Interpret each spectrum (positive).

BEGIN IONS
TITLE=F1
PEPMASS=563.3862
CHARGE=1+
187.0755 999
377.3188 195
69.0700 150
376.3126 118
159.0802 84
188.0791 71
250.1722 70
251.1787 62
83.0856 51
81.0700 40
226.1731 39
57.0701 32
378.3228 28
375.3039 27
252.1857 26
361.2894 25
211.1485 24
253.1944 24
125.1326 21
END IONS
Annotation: Small ions: 83.0856 C6H11+, 69.0700 C5H9+. tR 10.8 min.

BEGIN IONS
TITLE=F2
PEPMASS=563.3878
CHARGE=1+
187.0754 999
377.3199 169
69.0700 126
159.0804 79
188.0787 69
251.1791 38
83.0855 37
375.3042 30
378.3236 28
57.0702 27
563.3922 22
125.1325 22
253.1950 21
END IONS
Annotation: Tentative formulas, best first: C32H55N2O4S+, score 0.16. Small ions: 69.0700 C5H9+. tR 9.4 min.

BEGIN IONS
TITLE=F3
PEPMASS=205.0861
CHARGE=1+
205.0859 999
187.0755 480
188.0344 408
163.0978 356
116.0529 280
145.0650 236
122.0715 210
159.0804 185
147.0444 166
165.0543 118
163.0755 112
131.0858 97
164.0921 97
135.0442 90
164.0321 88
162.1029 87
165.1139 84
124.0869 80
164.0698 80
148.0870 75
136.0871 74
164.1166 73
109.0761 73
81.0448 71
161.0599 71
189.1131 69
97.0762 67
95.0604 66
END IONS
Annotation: Ion formula C12H13O3+; adduct and structure open. tR 10.7 min.

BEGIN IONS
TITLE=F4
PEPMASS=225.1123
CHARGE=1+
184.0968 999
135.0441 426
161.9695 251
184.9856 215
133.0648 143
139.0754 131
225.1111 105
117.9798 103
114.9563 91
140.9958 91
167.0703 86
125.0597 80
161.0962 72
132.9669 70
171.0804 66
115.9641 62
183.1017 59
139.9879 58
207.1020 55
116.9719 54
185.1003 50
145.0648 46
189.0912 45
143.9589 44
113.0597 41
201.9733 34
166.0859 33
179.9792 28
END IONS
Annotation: Ion C12H17O4+, likely [M+H]+ of C12H16O4; structure open. Some main peaks are unassigned, so the spectrum may be mixed. tR 9.1 min.

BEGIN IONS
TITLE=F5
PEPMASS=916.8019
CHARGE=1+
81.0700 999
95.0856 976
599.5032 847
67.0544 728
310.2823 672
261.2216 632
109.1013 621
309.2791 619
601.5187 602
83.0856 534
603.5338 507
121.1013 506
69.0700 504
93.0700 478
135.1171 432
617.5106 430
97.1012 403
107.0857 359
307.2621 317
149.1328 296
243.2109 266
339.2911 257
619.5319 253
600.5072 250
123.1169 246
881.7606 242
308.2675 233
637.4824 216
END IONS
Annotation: Small ions: 149.1328 C11H17+, 135.1171 C10H15+, 123.1169 C9H15+, 121.1013 C9H13+, 109.1013 C8H13+, 107.0857 C8H11+, 97.1012 C7H13+, 95.0856 C7H11+, 93.0700 C7H9+, 83.0856 C6H11+, 81.0700 C6H9+, 69.0700 C5H9+, 67.0544 C5H7+. tR 11.7 min.

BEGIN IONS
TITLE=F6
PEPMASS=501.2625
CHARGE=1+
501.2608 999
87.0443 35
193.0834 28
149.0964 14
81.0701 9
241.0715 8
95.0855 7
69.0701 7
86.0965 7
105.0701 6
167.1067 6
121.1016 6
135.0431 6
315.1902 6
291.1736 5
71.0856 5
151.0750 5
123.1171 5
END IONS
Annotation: Small ions: 149.0964 C10H13O+, 123.1171 C9H15+, 121.1016 C9H13+, 105.0701 C8H9+, 95.0855 C7H11+, 87.0443 C4H7O2+, 86.0965 C5H12N+, 81.0701 C6H9+, 71.0856 C5H11+, 69.0701 C5H9+. tR 8.7 min.

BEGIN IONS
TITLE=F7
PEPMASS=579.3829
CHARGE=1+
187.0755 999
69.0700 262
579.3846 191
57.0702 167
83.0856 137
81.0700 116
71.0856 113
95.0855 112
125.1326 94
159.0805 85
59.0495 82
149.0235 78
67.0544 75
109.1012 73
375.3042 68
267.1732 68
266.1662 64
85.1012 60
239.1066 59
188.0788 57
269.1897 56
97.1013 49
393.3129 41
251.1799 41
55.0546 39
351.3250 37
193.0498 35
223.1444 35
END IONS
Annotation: Tentative formulas, best first: C40H51O3+, score 0.63; C32H55N2O5S+, score 0.11. If right, neutral C40H50O3, [M+H]+. If C40H51O3+: peaks explained: 375.3042 C28H39+, 269.1897 C19H25O+, 251.1799 C19H23+, 239.1066 C16H15O2+, 187.0755 C12H11O2+, 159.0805 C11H11O+, 149.0235 C8H5O3+, 125.1326 C9H17+, 109.1012 C8H13+, 97.1013 C7H13+, 95.0855 C7H11+, 85.1012 C6H13+, 83.0856 C6H11+, 81.0700 C6H9+, 71.0856 C5H11+, 69.0700 C5H9+, 67.0544 C5H7+, 59.0495 C3H7O+, 57.0702 C4H9+. tR 9.4 min.

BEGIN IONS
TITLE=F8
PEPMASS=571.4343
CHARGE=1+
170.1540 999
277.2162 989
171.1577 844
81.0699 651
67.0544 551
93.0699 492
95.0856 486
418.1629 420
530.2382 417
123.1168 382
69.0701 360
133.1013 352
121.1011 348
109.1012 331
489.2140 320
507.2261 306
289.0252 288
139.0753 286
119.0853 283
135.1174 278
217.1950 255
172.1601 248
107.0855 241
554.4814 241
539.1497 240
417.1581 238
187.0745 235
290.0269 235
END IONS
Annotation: Small ions: 170.1540 C10H20NO+, 135.1174 C10H15+, 133.1013 C10H13+, 123.1168 C9H15+, 121.1011 C9H13+, 119.0853 C9H11+, 109.1012 C8H13+, 107.0855 C8H11+, 95.0856 C7H11+, 93.0699 C7H9+, 81.0699 C6H9+, 69.0701 C5H9+, 67.0544 C5H7+. tR 8.4 min.

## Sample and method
Species: Alternaria
MS platform: Q Exactive
Method: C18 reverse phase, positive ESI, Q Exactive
Material: fungal culture extract
Time: 3 weeks
Extract: ethyl acetate
Project: Chemical and Genetic Fungal Diversity
